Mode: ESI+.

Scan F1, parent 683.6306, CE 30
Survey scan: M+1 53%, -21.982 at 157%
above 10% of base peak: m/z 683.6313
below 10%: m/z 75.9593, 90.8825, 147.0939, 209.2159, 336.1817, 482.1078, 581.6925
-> Ion formula C44H84NaO3+; adduct and structure open. Another ion of the same compound would help confirm this. Eluted at 20.2 min.

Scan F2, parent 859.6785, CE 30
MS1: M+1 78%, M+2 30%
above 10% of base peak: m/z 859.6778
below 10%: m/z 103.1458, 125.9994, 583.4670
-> Tentative composition C54H92NaO6+. This scan alone may not settle the call. Eluted at 20.2 min.

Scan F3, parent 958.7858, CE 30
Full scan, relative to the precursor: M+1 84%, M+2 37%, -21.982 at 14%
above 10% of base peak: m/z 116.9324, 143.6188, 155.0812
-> Ion formula C62H104NO6+; adduct and structure open. This scan alone may not settle the call. Much of the strong signal is not assigned to this ion. Eluted at 20.2 min.

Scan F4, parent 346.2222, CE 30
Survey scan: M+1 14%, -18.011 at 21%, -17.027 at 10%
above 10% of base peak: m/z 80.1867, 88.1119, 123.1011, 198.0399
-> Tentative composition C17H32NO6+. This scan alone may not settle the call. Much of the strong signal is not assigned to this ion. Eluted at 20.2 min.

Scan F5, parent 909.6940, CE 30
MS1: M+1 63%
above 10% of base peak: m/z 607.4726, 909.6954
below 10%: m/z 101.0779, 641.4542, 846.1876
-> Tentative composition C58H94NaO6+. Eluted at 20.2 min.
Assigned peaks: 909.6954 = C58H94NaO6+ (precursor) | 607.4726 = C40H63O4+

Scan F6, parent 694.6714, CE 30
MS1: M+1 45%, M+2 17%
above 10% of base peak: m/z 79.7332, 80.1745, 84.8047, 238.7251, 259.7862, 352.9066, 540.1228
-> Tentative composition C44H88NO4+. This scan alone may not settle the call. Much of the strong signal is not assigned to this ion. Eluted at 20.2 min.

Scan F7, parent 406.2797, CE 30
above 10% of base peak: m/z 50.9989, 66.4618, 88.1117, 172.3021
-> Tentative composition C20H40NO7+. Another ion of the same compound would help confirm this. The spectrum may be mixed. Eluted at 20.2 min.
Assigned peaks: 88.1117 = C5H14N+

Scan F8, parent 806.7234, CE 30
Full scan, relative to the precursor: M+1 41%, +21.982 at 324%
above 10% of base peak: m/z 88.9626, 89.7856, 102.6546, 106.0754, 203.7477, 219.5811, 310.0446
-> Ion formula C50H96NO6+; adduct and structure open. This scan alone may not settle the call. Much of the strong signal is not assigned to this ion. Eluted at 20.2 min.

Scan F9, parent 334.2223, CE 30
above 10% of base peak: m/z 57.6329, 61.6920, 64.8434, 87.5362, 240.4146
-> Tentative composition C16H32NO6+. This scan alone may not settle the call. Much of the strong signal is not assigned to this ion. The spectrum may be mixed. Eluted at 20.2 min.

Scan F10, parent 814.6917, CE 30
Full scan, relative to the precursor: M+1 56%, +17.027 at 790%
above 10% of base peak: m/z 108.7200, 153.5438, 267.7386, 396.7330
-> Tentative composition C51H92NO6+. This scan alone may not settle the call. Much of the strong signal is not assigned to this ion. Eluted at 20.2 min.

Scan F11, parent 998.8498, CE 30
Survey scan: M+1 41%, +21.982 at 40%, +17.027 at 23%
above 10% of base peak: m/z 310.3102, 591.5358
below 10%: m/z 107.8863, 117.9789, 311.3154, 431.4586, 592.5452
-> Tentative composition C59H117NO8P+. Eluted at 20.2 min.
Possible structures for C59H116NO8P [M+H]+ (probability): CCCCCCC=CCCCCCCCCCC(=O)OC(COCCCCCCCCCCCCCCCCCC)COP(=O)(O)OCCNC(=O)CCCCCCCCCCCCCCCCC (0.10) | something else (0.90)
Assigned peaks: 310.3102 = C20H40NO+

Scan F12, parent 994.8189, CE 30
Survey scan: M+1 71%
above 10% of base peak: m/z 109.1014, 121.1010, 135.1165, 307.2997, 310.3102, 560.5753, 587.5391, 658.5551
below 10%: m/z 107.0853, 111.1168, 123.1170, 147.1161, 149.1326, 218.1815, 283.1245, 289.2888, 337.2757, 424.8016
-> Likely formula C59H112NO8P ([M+H]+, ion C59H113NO8P+). Class: Glycerophospholipids. Eluted at 20.2 min.
Possible structures for C59H112NO8P [M+H]+ (probability): CCCCCC=CCC=CCCCCCCCC(=O)OC(COCCCCCCCCCCC=CCCCCCC)COP(=O)(O)OCCNC(=O)CCCCCCCCCCCCCCCCC (0.30) | something else (0.70)
Assigned peaks: 587.5391 = C39H71O3+ | 560.5753 = C38H74NO+ | 310.3102 = C20H40NO+ | 307.2997 = C21H39O+ | 289.2888 = C21H37+ | 149.1326 = C11H17+ | 147.1161 = C11H15+ | 135.1165 = C10H15+ | 123.1170 = C9H15+ | 121.1010 = C9H13+ | 111.1168 = C8H15+ | 109.1014 = C8H13+ | 107.0853 = C8H11+

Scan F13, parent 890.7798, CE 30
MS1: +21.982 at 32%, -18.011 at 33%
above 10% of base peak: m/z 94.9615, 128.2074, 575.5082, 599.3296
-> Ion formula C55H104NO7+; adduct and structure open. This scan alone may not settle the call. Much of the strong signal is not assigned to this ion. Eluted at 20.2 min.

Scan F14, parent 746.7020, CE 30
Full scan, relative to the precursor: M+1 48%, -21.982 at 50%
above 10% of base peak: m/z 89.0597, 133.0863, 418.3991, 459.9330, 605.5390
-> Tentative composition C46H93NNaO4+. Another ion of the same compound would help confirm this. Eluted at 20.2 min.

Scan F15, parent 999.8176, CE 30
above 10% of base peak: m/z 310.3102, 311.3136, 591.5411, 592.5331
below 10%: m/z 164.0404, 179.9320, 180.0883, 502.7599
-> Tentative composition C58H113NO9P+. What was isolated is the M+1 isotope of that ion. The spectrum may be mixed. Eluted at 20.2 min.

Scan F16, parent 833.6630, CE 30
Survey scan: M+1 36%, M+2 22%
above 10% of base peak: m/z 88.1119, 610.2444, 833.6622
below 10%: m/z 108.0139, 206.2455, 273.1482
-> Ion formula C52H90NaO6+; adduct and structure open. Another ion of the same compound would help confirm this. Eluted at 20.2 min.

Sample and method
Organism: Caenorhabditis elegans
MS platform: Thermo Orbitrap ID-X Tribrid
Material: whole worms (day 1 adults)
Time: day 1 adult
Method: positive mode lipidomics, C18
Genotype: osm-8(dr170) mutant
Medium: NGM plates with OP50, 51 mM NaCl
Sample metadata: sample source: C.Elegans tissue
Study: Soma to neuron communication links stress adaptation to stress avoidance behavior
